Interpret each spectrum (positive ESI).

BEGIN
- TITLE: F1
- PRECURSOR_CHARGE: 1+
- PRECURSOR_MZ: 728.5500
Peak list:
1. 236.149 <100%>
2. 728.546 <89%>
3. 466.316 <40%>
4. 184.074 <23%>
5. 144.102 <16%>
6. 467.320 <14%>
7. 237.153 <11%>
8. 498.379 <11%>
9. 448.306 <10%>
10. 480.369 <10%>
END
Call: No annotation. Eluted at 7.8 min.

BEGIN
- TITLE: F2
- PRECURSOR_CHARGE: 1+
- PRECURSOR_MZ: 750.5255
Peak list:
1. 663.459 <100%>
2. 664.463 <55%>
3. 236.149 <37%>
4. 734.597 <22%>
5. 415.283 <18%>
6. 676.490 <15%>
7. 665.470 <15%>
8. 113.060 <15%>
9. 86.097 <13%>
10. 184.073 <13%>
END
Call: Small ions: 113.060 C6H9O2+, 86.097 C5H12N+. Eluted at 7.8 min.

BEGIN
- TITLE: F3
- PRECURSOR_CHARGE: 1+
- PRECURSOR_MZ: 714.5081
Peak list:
1. 575.504 <100%> C37H67O4+
2. 81.071 <45%> C6H9+
3. 599.505 <44%>
4. 95.086 <41%> C7H11+
5. 573.489 <27%> C37H65O4+
6. 600.507 <23%>
7. 109.102 <20%> C8H13+
8. 236.153 <19%>
9. 83.086 <16%> C6H11+
10. 93.070 <15%> C7H9+
END
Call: Tentative composition C39H73NO8P+. Eluted at 7.6 min.

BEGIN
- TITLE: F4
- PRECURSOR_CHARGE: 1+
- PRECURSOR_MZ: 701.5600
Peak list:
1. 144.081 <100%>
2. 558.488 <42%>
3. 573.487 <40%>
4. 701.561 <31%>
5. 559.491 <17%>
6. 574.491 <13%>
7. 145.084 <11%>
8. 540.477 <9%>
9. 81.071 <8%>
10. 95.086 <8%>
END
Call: Small ions: 144.081 C10H10N+, 95.086 C7H11+, 81.071 C6H9+. Ranked ion formulas (unconfirmed): C39H78N2O6P+ 0.39. Eluted at 7.7 min.

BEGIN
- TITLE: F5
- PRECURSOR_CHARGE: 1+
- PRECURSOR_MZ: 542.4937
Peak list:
1. 262.253 <100%> C18H32N+
2. 263.256 <22%>
3. 280.264 <13%> C18H34NO+
4. 94.066 <9%> C6H8N+
5. 250.253 <6%> C17H32N+
6. 262.227 <5%>
7. 542.495 <5%> C36H64NO2+ precursor
8. 81.070 <4%> C6H9+
9. 95.086 <4%> C7H11+
10. 119.086 <3%>
END
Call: A weak lead: Cer 36:4;O2, C36H65NO3, [M+H-H2O]+. Eluted at 6.7 min.

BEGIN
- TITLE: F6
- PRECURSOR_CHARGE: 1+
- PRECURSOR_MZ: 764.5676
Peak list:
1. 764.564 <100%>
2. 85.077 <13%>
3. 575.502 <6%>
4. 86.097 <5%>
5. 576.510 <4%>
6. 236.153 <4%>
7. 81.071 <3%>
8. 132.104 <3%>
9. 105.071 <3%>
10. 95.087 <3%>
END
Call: Tentative composition C42H79NNaO9+. A better scan would help confirm this. Eluted at 6.8 min.

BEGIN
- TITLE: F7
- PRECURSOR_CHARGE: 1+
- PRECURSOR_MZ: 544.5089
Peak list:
1. 262.253 <100%> C18H32N+
2. 263.256 <21%>
3. 280.264 <14%> C18H34NO+
4. 250.253 <7%> C17H32N+
5. 94.066 <7%> C6H8N+
6. 93.070 <4%> C7H9+
7. 81.070 <4%> C6H9+
8. 264.268 <3%>
9. 119.086 <3%>
10. 95.086 <3%>
END
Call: A weak lead: Cer 36:3;O2, C36H67NO3, [M+H-H2O]+. Eluted at 7.2 min.

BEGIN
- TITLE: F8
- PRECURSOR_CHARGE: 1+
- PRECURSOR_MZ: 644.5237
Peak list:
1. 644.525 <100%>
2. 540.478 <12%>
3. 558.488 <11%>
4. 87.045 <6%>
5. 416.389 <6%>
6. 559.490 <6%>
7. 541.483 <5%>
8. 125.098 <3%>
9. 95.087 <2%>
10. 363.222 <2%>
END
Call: Small ions: 87.045 C4H7O2+. Eluted at 6.8 min.

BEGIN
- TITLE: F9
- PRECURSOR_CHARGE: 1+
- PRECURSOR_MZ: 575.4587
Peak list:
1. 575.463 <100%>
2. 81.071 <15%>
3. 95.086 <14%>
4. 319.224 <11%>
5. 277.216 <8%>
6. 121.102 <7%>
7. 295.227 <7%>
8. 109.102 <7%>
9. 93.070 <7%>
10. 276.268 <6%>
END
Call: Small ions: 109.102 C8H13+, 95.086 C7H11+, 93.070 C7H9+, 81.071 C6H9+. Eluted at 6.7 min.

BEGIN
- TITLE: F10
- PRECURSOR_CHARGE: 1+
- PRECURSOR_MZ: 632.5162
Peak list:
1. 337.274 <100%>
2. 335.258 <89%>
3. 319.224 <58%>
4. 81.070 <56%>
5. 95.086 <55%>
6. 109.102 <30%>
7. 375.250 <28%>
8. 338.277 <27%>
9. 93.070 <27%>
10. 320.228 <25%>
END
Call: Small ions: 109.102 C8H13+, 95.086 C7H11+, 93.070 C7H9+, 81.070 C6H9+. Eluted at 7.2 min.

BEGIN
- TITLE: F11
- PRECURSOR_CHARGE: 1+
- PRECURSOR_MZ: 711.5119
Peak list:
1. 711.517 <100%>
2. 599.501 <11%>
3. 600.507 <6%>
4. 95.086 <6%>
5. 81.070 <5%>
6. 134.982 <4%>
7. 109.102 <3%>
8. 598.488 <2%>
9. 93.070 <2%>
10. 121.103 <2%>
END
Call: Small ions: 109.102 C8H13+, 95.086 C7H11+, 93.070 C7H9+, 81.070 C6H9+. Eluted at 6.8 min.

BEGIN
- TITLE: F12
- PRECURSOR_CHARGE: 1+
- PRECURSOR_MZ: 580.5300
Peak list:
1. 562.519 <100%> C36H68NO3+ (H2O lost)
2. 563.523 <51%>
3. 262.253 <32%> C18H32N+
4. 282.279 <31%> C18H36NO+
5. 280.263 <26%> C18H34NO+
6. 264.269 <25%> C18H34N+
7. 95.086 <24%> C7H11+
8. 300.290 <22%> C18H38NO2+
9. 81.071 <20%> C6H9+
10. 298.274 <20%> C18H36NO2+
END
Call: Ion C36H70NO4+, likely [M+H]+ of C36H69NO4; structure open. Eluted at 6.9 min.

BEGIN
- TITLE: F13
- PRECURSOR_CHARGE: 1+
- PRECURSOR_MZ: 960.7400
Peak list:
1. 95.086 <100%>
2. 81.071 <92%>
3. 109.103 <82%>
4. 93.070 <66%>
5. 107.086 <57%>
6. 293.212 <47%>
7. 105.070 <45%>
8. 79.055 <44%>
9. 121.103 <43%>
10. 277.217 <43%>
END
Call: Small ions: 107.086 C8H11+, 105.070 C8H9+, 95.086 C7H11+, 93.070 C7H9+, 79.055 C6H7+. Eluted at 7.4 min.

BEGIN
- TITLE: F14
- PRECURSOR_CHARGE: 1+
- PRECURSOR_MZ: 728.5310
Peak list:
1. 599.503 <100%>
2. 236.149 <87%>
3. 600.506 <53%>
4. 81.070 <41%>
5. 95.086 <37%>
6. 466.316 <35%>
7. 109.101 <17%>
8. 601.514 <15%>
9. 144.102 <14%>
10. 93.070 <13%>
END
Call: Small ions: 109.101 C8H13+, 95.086 C7H11+, 93.070 C7H9+, 81.070 C6H9+. Eluted at 7.7 min.

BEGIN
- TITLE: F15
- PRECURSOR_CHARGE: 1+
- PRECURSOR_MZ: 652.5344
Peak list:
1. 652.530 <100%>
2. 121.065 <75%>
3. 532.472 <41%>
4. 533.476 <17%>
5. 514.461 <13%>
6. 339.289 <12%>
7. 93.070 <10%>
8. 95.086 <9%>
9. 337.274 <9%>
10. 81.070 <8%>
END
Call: Small ions: 121.065 C8H9O+, 95.086 C7H11+, 93.070 C7H9+, 81.070 C6H9+. Eluted at 7.0 min.

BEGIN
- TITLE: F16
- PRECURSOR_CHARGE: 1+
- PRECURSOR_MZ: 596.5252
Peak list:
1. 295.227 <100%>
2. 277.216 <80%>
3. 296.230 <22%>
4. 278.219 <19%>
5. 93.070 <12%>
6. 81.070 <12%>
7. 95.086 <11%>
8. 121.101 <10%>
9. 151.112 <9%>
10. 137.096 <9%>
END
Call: Ranked ion formulas (unconfirmed): C36H70NO5+ 0.77. If right, neutral C36H66O5, [M+NH4]+. Under C36H70NO5+: assigned ions: 295.227 C18H31O3+, 277.216 C18H29O2+, 151.112 C10H15O+, 137.096 C9H13O+, 95.086 C7H11+, 93.070 C7H9+, 81.070 C6H9+. Eluted at 7.5 min.

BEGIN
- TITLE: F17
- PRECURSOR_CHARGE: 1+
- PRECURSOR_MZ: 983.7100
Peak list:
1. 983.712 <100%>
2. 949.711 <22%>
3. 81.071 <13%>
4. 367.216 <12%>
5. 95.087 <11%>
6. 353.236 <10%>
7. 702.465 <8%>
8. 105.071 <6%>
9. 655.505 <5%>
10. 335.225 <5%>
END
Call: Unassigned. Eluted at 7.4 min.

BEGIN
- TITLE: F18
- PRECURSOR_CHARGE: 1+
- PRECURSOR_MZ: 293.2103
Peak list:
1. 151.112 <100%> C10H15O+
2. 172.097 <23%>
3. 177.128 <12%> C12H17O+
4. 99.081 <11%> C6H11O+
5. 254.100 <11%>
6. 152.117 <11%>
7. 87.045 <10%> C4H7O2+
8. 277.216 <10%>
9. 90.978 <9%>
10. 95.050 <8%> C6H7O+
END
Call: Tentative composition C18H29O3+. Another ion of the same compound would help confirm this. Eluted at 7.6 min.

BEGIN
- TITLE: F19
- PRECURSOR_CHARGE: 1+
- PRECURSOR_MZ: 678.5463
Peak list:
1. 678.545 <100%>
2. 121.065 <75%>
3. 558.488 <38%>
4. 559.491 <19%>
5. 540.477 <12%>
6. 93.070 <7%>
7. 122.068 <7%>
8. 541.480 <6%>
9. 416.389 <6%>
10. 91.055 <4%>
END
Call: Small ions: 121.065 C8H9O+, 93.070 C7H9+. Eluted at 7.0 min.

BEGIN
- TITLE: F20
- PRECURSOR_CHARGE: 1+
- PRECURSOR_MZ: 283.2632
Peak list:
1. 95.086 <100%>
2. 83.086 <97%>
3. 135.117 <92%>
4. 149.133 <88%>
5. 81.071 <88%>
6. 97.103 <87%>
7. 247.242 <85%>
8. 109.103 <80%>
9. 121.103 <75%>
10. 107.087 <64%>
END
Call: Neutral losses: 2 H2O to 247.242. Small ions: 95.086 C7H11+, 83.086 C6H11+. Eluted at 8.1 min.

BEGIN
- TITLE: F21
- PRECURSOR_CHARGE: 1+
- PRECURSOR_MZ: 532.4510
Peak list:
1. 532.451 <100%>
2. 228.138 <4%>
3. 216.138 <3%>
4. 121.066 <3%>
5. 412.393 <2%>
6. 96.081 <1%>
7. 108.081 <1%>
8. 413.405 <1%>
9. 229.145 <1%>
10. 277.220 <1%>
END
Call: Small ions: 108.081 C7H10N+, 96.081 C6H10N+. Eluted at 6.9 min.

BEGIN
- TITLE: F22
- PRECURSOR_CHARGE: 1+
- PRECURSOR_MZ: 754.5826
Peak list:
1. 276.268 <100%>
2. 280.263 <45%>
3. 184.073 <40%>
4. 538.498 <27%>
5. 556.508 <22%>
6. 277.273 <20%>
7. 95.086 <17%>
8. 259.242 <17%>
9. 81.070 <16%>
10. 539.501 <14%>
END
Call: Small ions: 95.086 C7H11+, 81.070 C6H9+. Eluted at 6.8 min.

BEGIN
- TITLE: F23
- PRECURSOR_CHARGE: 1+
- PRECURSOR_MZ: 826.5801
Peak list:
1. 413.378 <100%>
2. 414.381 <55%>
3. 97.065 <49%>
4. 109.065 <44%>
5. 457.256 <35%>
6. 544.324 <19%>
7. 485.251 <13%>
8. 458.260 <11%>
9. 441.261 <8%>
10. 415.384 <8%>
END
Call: Small ions: 109.065 C7H9O+, 97.065 C6H9O+. Eluted at 7.6 min.

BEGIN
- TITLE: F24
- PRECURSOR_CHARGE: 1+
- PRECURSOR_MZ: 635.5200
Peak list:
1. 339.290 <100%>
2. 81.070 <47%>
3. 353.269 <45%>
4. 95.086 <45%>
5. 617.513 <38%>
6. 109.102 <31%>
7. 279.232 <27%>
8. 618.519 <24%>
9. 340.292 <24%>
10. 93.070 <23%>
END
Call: Ranked ion formulas (unconfirmed): C34H71N2O8+ 0.57; C37H72NaO6+ 0.08. If right, neutral C34H70N2O8, [M+H]+. Under C34H71N2O8+: fragments: 617.513 C34H69N2O7+, 339.290 C21H39O3+, 279.232 C18H31O2+, 109.102 C8H13+, 95.086 C7H11+, 93.070 C7H9+, 81.070 C6H9+. Eluted at 7.2 min.

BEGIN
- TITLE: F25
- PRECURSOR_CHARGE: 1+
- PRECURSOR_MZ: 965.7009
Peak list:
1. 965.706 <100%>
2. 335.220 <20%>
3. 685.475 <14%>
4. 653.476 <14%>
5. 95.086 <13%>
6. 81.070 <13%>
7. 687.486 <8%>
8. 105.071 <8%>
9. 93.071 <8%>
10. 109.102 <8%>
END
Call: Small ions: 95.086 C7H11+, 81.070 C6H9+. Eluted at 7.3 min.

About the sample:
Organism or sample type: Zea mays
Mass spectrometer: Q-Exactive
Health: healthy
Method: Q-Exactive LC-MS/MS
Dataset: 3D-Maize I
Keywords: Maize, Metabolomics, LC-MS/MS
